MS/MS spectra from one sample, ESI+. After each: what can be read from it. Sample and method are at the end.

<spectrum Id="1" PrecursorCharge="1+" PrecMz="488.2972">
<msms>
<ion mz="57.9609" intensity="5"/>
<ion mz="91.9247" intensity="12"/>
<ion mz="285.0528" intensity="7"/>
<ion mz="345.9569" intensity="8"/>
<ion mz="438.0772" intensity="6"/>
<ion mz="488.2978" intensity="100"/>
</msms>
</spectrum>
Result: The ion is C26H43NNaO6+. Another ion of the same compound would help confirm this. tR 533 s.

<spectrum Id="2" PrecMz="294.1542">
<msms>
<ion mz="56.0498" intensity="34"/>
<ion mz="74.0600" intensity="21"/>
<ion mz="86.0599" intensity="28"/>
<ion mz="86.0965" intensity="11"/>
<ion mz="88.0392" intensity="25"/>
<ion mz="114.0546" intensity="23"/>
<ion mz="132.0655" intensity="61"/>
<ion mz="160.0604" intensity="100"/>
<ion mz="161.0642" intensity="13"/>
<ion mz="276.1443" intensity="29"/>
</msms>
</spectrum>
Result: Ion C12H24NO7+, likely [M+H]+ of C12H23NO7; structure open. tR 124 s.
Assigned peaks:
  276.1443: C12H22NO6+
  160.0604: C6H10NO4+
  132.0655: C5H10NO3+
  114.0546: C5H8NO2+
  88.0392: C3H6NO2+
  86.0965: C5H12N+
  86.0599: C4H8NO+
  74.0600: C3H8NO+
  56.0498: C3H6N+

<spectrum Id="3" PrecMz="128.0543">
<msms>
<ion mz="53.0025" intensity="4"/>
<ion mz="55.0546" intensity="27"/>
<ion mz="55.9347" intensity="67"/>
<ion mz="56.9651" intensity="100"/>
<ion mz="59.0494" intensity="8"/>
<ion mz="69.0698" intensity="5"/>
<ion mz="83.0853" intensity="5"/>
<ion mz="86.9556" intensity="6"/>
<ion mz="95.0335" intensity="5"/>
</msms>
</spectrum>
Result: Fragments with one fitting formula: 69.0698 C5H9+, 59.0494 C3H7O+, 55.0546 C4H7+. No formula scored well. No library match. tR 227 s.

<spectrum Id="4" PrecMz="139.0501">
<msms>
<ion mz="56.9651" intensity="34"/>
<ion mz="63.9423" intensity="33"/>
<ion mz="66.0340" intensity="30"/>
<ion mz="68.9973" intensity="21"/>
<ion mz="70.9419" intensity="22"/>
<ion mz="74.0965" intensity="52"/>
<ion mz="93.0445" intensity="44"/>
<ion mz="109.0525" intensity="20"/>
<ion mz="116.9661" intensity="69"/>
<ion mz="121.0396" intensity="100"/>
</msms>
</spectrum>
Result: Ion C6H7N2O2+, likely [M+H]+ of C6H6N2O2; structure open. Much of the strong signal is not assigned to this ion. tR 111 s.

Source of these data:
Species: Homo sapiens
MS platform: Q Exactive
Clinical group: first episode psychosis
Material: plasma
Data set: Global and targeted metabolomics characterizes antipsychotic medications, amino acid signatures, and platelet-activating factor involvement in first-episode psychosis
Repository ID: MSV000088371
